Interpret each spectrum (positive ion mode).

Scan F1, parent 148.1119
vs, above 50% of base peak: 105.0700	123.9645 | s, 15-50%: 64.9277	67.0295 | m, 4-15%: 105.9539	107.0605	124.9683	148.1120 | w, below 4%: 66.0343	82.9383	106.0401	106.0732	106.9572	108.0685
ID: Composition C10H14N+; not identified further. A better scan would help confirm this. Much of the strong signal is not assigned to this ion. Elutes at 395 s.

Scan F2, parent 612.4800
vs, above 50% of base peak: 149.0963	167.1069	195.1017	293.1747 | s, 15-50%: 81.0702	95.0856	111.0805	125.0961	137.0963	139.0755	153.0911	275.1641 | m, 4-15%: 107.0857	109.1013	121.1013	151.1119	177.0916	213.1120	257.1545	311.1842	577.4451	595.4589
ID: Precursor loses H2O + NH3 to 577.4451. Fragments with one fitting formula: 149.0963 C10H13O+, 109.1013 C8H13+, 107.0857 C8H11+, 95.0856 C7H11+, 81.0702 C6H9+. Candidate ion formulas, none certain: C35H66NO7+, score 0.27. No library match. Elutes at 395 s.

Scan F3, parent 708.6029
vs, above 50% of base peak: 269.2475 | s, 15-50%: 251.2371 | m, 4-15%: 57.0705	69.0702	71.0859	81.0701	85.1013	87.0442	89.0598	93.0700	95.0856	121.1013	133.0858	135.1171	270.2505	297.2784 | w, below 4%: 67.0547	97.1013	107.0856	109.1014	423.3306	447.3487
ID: Fragments with one fitting formula: 95.0856 C7H11+, 89.0598 C4H9O2+, 87.0442 C4H7O2+, 85.1013 C6H13+, 81.0701 C6H9+, 71.0859 C5H11+, 57.0705 C4H9+. Formula: undetermined. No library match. Elutes at 396 s.

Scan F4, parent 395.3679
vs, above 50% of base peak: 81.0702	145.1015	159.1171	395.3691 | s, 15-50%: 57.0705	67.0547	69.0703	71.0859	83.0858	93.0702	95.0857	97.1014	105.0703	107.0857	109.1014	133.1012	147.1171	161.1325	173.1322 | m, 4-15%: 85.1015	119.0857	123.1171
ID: C29H47+; most likely C29H50O2 as [M+H-2H2O]+. No structure assigned. Elutes at 397 s.
Annotated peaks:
  57.0705 C4H9+
  67.0547 C5H7+
  69.0703 C5H9+
  71.0859 C5H11+
  81.0702 C6H9+
  83.0858 C6H11+
  85.1015 C6H13+
  93.0702 C7H9+
  95.0857 C7H11+
  97.1014 C7H13+
  105.0703 C8H9+
  107.0857 C8H11+
  109.1014 C8H13+
  119.0857 C9H11+
  123.1171 C9H15+
  145.1015 C11H13+
  147.1171 C11H15+
  159.1171 C12H15+
  161.1325 C12H17+
  173.1322 C13H17+
  395.3691 C29H47+ precursor

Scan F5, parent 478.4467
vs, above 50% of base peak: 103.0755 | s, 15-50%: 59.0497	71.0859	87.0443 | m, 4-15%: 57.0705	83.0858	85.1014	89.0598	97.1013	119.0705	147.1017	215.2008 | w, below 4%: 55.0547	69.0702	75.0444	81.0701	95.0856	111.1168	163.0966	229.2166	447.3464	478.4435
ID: Fragments with one fitting formula: 119.0705 C5H11O3+, 97.1013 C7H13+, 89.0598 C4H9O2+, 87.0443 C4H7O2+, 85.1014 C6H13+, 83.0858 C6H11+, 71.0859 C5H11+, 59.0497 C3H7O+, 57.0705 C4H9+. Formula: undetermined. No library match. Elutes at 397 s.

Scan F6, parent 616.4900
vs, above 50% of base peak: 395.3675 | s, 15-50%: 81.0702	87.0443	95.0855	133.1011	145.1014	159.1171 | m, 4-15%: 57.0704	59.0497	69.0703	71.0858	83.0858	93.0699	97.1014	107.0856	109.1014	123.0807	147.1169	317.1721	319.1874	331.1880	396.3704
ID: Tentative composition C36H67NNaO5+. Another ion of the same compound would help confirm this. Elutes at 398 s.
Annotated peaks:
  57.0704 C4H9+
  59.0497 C3H7O+
  69.0703 C5H9+
  71.0858 C5H11+
  81.0702 C6H9+
  83.0858 C6H11+
  87.0443 C4H7O2+
  93.0699 C7H9+
  95.0855 C7H11+
  97.1014 C7H13+
  107.0856 C8H11+
  109.1014 C8H13+
  145.1014 C11H13+
  147.1169 C11H15+
  159.1171 C12H15+
  317.1721 C17H26NaO4+
  319.1874 C17H28NaO4+
  331.1880 C18H28NaO4+

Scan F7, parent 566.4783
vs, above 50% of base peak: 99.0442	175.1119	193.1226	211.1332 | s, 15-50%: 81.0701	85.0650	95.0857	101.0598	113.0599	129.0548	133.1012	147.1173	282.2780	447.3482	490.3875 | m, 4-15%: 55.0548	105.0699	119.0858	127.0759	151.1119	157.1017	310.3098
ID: Tentative composition C34H64NO5+. The call may need more than this one scan. Elutes at 398 s.
Annotated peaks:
  55.0548 C4H7+
  81.0701 C6H9+
  85.0650 C5H9O+
  95.0857 C7H11+
  99.0442 C5H7O2+
  101.0598 C5H9O2+
  105.0699 C8H9+
  113.0599 C6H9O2+
  119.0858 C9H11+
  127.0759 C7H11O2+
  129.0548 C6H9O3+
  147.1173 C11H15+
  151.1119 C10H15O+
  157.1017 C12H13+
  175.1119 C12H15O+
  193.1226 C12H17O2+
  211.1332 C12H19O3+
  282.2780 C18H36NO+
  310.3098 C20H40NO+

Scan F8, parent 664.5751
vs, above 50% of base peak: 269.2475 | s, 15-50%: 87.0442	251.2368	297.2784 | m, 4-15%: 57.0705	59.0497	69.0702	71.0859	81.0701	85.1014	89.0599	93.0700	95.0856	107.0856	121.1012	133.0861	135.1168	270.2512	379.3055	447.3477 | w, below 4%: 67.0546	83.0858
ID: Fragments with one fitting formula: 95.0856 C7H11+, 89.0599 C4H9O2+, 87.0442 C4H7O2+, 85.1014 C6H13+, 81.0701 C6H9+, 71.0859 C5H11+, 57.0705 C4H9+. Formula: undetermined. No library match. Elutes at 398 s.

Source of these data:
Organism or sample type: Homo sapiens
MS platform: Q Exactive
Material: oral cavity
Clinical group: healthy
Method: C18 positive ESI, Q Exactive
Extract: ethanol-water (9:1)
Dataset: Amerindians UrbanizationGradient
MassIVE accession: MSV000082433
